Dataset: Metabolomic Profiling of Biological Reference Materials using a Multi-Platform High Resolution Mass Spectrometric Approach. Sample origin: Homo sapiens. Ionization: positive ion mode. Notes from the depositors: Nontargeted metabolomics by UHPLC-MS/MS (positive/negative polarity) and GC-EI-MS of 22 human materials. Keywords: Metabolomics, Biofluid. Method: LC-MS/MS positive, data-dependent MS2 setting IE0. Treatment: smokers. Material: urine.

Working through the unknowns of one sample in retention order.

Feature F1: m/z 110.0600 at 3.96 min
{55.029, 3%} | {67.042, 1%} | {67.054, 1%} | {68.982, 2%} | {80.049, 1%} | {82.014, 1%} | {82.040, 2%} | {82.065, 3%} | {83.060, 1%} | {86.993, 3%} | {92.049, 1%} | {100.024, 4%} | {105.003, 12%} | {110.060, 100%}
The ion is C6H8NO+.

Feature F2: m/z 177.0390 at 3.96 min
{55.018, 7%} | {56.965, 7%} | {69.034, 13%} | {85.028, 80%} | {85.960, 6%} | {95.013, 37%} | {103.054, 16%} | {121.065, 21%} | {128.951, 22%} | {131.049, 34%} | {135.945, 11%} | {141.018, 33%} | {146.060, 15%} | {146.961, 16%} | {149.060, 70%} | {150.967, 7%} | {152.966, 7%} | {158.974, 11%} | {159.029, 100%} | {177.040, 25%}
Ion C6H9O6+, likely [M+H]+ of C6H8O6; structure open. (p = 0.90).
Peaks:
- 55.018: C3H3O+
- 69.034: C4H5O+
- 85.028: C4H5O2+
- 95.013: C5H3O2+
- 141.018: C6H5O4+
- 159.029: C6H7O5+
- 177.040: precursor
Ranked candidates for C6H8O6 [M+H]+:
- Ascorbic acid, O=C1OC(C(O)CO)C(O)=C1O 0.23
- 4,5-dehydro-glucuronic acid, O=C(O)C1=CC(O)C(O)C(O)O1 0.06
- not listed 0.71

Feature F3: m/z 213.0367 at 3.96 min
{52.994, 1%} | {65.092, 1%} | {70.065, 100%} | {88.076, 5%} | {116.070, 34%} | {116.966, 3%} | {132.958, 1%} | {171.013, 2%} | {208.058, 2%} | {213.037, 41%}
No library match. No formula scored well.

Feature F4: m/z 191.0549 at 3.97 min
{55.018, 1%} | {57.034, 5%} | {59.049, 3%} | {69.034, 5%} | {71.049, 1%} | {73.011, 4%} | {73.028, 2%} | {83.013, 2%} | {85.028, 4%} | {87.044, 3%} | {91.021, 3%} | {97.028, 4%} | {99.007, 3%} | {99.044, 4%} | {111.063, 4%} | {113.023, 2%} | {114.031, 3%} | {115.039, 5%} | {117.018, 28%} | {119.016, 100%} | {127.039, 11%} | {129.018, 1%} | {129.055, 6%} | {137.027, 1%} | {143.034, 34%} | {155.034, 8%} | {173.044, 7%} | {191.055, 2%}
The ion is C7H11O6+. Much of the strong signal is not assigned to this ion.

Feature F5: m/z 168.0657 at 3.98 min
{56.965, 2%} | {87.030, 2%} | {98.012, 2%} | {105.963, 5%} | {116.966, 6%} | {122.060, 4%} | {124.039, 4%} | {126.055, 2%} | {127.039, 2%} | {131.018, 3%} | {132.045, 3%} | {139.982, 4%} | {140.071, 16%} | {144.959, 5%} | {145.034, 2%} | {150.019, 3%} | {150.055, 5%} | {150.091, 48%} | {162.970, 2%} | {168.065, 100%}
The ion is C8H10NO3+.

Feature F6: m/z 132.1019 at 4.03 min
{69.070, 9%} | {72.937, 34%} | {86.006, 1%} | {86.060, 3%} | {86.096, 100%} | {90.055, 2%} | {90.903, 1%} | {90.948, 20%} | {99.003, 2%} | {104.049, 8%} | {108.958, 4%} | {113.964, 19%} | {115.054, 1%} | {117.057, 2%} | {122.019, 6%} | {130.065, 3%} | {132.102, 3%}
Tentatively Leucine, CC(C)CC(N)C(=O)O or a related isomer (C6H13NO2, [M+H]+). (p = 0.65).
Peaks:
- 69.070: C5H9+
- 86.096: C5H12N+
- 132.102: precursor
Ranked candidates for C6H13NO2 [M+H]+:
- Leucine, CC(C)CC(N)C(=O)O 0.65
- Isoleucine, CCC(C)C(N)C(=O)O 0.06
- not listed 0.29

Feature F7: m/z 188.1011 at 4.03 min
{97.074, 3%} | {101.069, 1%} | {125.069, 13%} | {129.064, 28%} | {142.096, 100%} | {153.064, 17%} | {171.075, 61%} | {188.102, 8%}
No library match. No formula scored well. Losses from the precursor: NH3 to 171.075, H2O + NH3 to 153.064, CH2O2 to 142.096.

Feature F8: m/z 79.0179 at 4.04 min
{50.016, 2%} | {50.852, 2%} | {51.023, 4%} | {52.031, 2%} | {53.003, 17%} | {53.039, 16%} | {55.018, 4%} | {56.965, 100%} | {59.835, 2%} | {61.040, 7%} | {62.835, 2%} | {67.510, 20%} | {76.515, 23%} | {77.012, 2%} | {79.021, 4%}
The ion is C5H3O+. This ion alone may not settle the call. Much of the strong signal is not assigned to this ion.

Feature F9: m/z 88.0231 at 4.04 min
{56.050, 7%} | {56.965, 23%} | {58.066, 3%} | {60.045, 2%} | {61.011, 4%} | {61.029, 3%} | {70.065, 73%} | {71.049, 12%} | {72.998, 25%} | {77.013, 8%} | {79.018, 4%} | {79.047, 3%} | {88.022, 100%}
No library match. No formula scored well. Small ions: 56.050 C3H6N+.

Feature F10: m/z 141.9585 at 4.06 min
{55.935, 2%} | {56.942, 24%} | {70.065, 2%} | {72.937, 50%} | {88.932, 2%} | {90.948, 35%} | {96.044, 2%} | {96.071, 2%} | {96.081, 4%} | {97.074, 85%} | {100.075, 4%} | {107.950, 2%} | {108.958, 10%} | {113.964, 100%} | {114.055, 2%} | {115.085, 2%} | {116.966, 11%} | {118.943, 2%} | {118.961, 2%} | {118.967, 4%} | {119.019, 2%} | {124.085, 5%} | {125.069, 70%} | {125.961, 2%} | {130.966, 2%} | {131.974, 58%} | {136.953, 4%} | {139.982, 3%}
Reads as inorganic or metal-containing ion. (p = 0.80)

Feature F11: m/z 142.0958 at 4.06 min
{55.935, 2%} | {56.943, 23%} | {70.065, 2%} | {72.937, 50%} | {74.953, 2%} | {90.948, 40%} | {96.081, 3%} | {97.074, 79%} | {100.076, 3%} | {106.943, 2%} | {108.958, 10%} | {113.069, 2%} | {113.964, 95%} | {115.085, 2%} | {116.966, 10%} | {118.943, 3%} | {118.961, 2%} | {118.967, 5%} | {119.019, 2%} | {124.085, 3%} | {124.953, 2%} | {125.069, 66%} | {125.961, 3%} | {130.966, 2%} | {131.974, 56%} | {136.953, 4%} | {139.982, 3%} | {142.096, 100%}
Reads as inorganic or metal-containing ion. (p = 0.80)

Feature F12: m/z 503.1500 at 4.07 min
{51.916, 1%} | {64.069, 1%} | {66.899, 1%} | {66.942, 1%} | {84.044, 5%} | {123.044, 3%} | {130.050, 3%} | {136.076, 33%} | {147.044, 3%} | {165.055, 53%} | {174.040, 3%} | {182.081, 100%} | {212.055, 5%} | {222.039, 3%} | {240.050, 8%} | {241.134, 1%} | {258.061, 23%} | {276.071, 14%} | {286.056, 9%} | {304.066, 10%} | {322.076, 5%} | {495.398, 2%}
Ion formula probably C20H27N2O13+. (p = 0.58).
Peaks:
- 84.044: C4H6NO+
- 136.076: C8H10NO+
- 165.055: C9H9O3+
- 182.081: C9H12NO3+
- 212.055: C9H10NO5+
- 240.050: C10H10NO6+
- 258.061: C10H12NO7+
- 276.071: C10H14NO8+
- 286.056: C11H12NO8+
- 304.066: C11H14NO9+
- 322.076: C11H16NO10+
Ranked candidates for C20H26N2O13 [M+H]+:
- O=C(O)CCC(NC(=O)C(O)C(O)C(O)C(O)C(=O)O)C(=O)NC(Cc1ccc(O)cc1)C(=O)O (in silico) 0.13
- not listed 0.87

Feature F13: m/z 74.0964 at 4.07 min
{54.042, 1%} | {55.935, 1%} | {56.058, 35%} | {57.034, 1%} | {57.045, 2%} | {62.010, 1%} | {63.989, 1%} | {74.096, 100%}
The ion is C4H12N+.

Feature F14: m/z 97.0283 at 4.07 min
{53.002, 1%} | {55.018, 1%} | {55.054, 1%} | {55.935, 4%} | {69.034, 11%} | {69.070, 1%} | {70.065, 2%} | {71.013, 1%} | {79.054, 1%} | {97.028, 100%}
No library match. No formula scored well. Losses from the precursor: CO to 69.034. Small ions: 71.013 C3H3O2+, 69.034 C4H5O+, 55.018 C3H3O+.

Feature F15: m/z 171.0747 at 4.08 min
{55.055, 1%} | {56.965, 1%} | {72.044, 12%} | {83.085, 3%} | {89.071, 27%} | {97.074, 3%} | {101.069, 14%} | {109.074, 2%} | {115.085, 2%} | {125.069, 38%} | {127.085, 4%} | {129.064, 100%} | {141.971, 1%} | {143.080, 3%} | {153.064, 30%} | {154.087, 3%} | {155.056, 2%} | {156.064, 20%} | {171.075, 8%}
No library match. No formula scored well. Losses from the precursor: H2O to 153.064, C2H2O to 129.064, CH2O2 to 125.069. Small ions: 89.071 C3H9N2O+, 72.044 C3H6NO+.

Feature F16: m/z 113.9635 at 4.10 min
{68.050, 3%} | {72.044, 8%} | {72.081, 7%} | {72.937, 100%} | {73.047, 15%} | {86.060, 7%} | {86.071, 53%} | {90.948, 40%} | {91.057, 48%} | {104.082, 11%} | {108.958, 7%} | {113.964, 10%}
Likely iron adduct ion: FeC2H4NO+. A better scan would help confirm this. (p = 0.95)

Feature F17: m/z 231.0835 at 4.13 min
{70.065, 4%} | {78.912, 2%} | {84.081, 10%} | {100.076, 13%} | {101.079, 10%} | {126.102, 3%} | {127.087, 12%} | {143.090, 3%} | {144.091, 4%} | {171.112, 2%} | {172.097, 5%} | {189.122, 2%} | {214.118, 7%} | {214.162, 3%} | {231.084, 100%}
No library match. Formula candidates: C6H11N6O4+ 0.12. Small ions: 127.087 C6H11N2O+, 100.076 C5H10NO+, 84.081 C5H10N+, 70.065 C4H8N+.

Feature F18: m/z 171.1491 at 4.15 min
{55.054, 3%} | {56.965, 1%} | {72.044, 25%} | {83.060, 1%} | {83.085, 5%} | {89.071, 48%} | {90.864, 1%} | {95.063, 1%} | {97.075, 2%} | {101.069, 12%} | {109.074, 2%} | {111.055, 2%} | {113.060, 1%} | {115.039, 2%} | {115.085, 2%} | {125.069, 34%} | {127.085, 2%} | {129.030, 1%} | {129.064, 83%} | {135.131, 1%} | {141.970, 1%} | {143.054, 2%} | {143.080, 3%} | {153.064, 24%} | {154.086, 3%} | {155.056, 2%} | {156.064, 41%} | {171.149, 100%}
Ion formula probably C9H19N2O+.

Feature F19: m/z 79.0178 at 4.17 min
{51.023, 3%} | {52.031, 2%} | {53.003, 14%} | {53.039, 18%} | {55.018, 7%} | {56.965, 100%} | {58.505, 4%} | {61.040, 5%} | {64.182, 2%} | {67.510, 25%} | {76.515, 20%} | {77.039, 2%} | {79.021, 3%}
The ion is C5H3O+. Possibly formed in the source. Much of the strong signal is not assigned to this ion.
